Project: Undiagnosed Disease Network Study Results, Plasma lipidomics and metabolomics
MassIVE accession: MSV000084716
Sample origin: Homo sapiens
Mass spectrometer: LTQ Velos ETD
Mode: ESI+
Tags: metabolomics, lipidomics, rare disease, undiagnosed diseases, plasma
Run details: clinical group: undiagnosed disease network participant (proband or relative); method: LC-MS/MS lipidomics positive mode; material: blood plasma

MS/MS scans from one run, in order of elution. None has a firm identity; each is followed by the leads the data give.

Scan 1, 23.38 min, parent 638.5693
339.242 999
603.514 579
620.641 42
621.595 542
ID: Best ion formula, uncertain: C39H76NO5+. This scan alone may not settle the call. Much of the strong signal is not assigned to this ion.

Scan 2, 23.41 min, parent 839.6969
183.991 999 C7H5O4P+•
779.600 108
780.575 179
821.660 245
ID: Likely the lipid SM 44:3;O2 (C49H95N2O6P, [M+H]+). This scan alone may not settle the call. (p = 0.74)

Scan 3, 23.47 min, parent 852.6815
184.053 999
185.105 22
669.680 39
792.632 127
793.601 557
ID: A weak lead: PC O-42:4, C50H94NO7P, [M+H]+. This scan alone may not settle the call. (p = 0.69)

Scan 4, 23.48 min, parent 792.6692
252.269 114 C17H34N+
264.269 999 C18H34N+
282.279 112 C18H36NO+
612.608 27
614.624 52 C42H80NO+ (C6H10O6 lost)
630.619 27
ID: Likely the lipid HexCer 42:2;O2 (C48H91NO8, [M+H-H2O]+). (p = 0.82)

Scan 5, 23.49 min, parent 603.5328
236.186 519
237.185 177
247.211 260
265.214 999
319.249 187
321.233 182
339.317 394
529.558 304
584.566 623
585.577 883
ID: Ion formula C39H71O4+; adduct and structure open. This scan alone may not settle the call. Much of the strong signal is not assigned to this ion.

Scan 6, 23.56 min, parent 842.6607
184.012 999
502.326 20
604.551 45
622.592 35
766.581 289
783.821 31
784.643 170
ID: Ion formula C48H93NO8P+; adduct and structure open. This scan alone may not settle the call.

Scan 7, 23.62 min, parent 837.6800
146.982 215 C2H5NaO4P+
632.634 62 C42H82NO2+
652.598 29
653.603 112
654.613 999 C42H81NNaO2+ (C5H14NO4P lost)
777.596 29
778.606 439 C44H86NNaO6P+ (C3H9N lost)
837.678 37 C47H95N2NaO6P+ precursor
ID: Likely the lipid SM 42:1;O2 (C47H95N2O6P, [M+Na]+). (p = 0.87)

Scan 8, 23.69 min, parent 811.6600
146.982 112 C2H5NaO4P+
184.073 216
606.619 27
627.589 84
628.599 600 C40H79NNaO2+ (C5H14NO4P lost)
751.579 103
752.592 999 C42H84NNaO6P+ (C3H9N lost)
811.666 242 C45H93N2NaO6P+ precursor
ID: Likely the lipid SM 40:0;O2 (C45H93N2O6P, [M+Na]+). (p = 0.77)

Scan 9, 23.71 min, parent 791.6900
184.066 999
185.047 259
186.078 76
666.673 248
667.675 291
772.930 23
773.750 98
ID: A weak lead: SM 40:0;O2, C45H93N2O6P, [M+H]+. What was isolated is the M+2 isotope of that ion. (p = 0.53)

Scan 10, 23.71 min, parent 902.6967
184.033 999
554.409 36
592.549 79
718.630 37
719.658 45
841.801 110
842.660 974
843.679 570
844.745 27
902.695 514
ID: Best ion formula, uncertain: C54H97NO7P+. This scan alone may not settle the call.

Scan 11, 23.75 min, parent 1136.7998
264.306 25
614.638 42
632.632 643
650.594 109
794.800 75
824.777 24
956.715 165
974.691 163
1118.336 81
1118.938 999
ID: Best ion formula, uncertain: C60H114NO18+. This scan alone may not settle the call.

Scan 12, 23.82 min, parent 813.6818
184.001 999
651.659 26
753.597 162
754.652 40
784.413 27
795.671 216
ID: Best ion formula, uncertain: C47H94N2O6P+. This scan alone may not settle the call.

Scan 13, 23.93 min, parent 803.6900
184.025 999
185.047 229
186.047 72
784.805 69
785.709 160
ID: Best ion formula, uncertain: C46H94N2O6P+. What was isolated is the M+2 isotope of that ion.

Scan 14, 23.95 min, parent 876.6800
184.013 999
526.293 206 C27H45NO7P+
577.580 57
590.543 32
603.618 42
816.711 103
817.608 137 C49H86O7P+ (C3H9N lost)
858.730 23
859.685 22
ID: A weak lead: PC O-44:6, C52H94NO7P, [M+H]+. This scan alone may not settle the call. (p = 0.59)

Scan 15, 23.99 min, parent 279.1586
149.023 999 C8H5O3+ (C8H18O lost)
262.179 23
ID: Tentatively Dibutyl phthalate, CCCCOC(=O)c1ccccc1C(=O)OCCCC or a related isomer (C16H22O4, [M+H]+). (p = 0.51).
Possible structures for C16H22O4 [M+H]+ (probability): Dibutyl phthalate, CCCCOC(=O)c1ccccc1C(=O)OCCCC: 0.51 | Diisobutyl phthalate, CC(C)COC(=O)c1ccccc1C(=O)OCC(C)C: 0.07 | MEHP, CCCCC(CC)COC(=O)c1ccccc1C(=O)O: 0.05 | other: 0.37

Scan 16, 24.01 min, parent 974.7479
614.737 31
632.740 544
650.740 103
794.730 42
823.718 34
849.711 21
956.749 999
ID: Best ion formula, uncertain: C54H104NO13+.

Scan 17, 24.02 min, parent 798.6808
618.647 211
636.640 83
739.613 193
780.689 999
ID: Best ion formula, uncertain: C47H92NO8+. Much of the strong signal is not assigned to this ion.

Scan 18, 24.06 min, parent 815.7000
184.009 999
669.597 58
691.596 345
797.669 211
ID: Best ion formula, uncertain: C47H96N2O6P+. This scan alone may not settle the call.

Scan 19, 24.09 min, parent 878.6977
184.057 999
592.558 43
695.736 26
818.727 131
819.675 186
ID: Best ion formula, uncertain: C52H97NO7P+. This scan alone may not settle the call.

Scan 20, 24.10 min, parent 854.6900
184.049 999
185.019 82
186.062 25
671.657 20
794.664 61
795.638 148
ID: Best ion formula, uncertain: C50H95NO7P+. What was isolated is the M+2 isotope of that ion. (p = 0.52)

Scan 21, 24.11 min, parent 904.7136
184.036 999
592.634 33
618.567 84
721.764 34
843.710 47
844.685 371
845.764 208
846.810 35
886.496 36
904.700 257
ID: Best ion formula, uncertain: C54H99NO7P+. This scan alone may not settle the call.

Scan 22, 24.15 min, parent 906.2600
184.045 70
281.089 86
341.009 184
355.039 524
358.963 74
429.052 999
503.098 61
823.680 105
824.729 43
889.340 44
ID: Likely siloxane background ion. This scan alone may not settle the call. (p = 0.93)

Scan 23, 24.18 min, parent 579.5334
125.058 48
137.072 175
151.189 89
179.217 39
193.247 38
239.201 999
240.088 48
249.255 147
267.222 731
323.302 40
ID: Ion formula C37H71O4+; adduct and structure open. This scan alone may not settle the call.

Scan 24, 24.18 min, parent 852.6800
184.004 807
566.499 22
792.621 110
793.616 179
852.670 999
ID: Ion formula C50H95NO7P+; adduct and structure open. This scan alone may not settle the call.

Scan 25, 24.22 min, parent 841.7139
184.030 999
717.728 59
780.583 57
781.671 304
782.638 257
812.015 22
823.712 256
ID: Best ion formula, uncertain: C49H98N2O6P+. This scan alone may not settle the call.

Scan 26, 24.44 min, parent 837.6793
146.982 97 C2H5NaO4P+
614.624 25
632.635 20
654.616 999
778.609 425 C44H86NNaO6P+ (C3H9N lost)
837.684 63 C47H95N2NaO6P+ precursor
ID: Likely the lipid SM 42:1;O2 (C47H95N2O6P, [M+Na]+). (p = 0.83)

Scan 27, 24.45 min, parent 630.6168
252.269 119 C17H34N+
264.268 999 C18H34N+
282.279 190 C18H36NO+
ID: A weak lead: Cer 42:2;O2, C42H81NO3, [M+H-H2O]+. (p = 0.67)

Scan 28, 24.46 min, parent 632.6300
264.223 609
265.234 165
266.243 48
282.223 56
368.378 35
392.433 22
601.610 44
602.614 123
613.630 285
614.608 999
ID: Ion formula C42H82NO2+; adduct and structure open. This scan alone may not settle the call. Much of the strong signal is not assigned to this ion.

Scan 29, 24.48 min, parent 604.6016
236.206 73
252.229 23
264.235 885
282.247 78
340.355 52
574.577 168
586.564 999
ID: Ion formula C40H78NO2+; adduct and structure open. This scan alone may not settle the call.

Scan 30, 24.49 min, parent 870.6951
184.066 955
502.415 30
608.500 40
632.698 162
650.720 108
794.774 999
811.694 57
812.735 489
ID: Best ion formula, uncertain: C50H97NO8P+. This scan alone may not settle the call.

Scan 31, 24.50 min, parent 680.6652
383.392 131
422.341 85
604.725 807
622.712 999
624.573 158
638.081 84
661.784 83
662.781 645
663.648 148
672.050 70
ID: Likely inorganic or metal-containing ion. (p = 0.65)

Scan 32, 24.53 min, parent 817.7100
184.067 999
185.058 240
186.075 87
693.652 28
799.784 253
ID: Best ion formula, uncertain: C47H98N2O6P+. This scan alone may not settle the call. Much of the strong signal is not assigned to this ion.

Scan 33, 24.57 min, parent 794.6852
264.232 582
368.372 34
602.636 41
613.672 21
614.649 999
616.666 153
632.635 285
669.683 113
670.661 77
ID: Ion formula C48H92NO7+; adduct and structure open. This scan alone may not settle the call.

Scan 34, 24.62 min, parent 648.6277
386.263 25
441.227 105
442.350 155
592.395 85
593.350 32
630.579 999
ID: Ion formula C42H82NO3+; adduct and structure open. This scan alone may not settle the call. Much of the strong signal is not assigned to this ion.
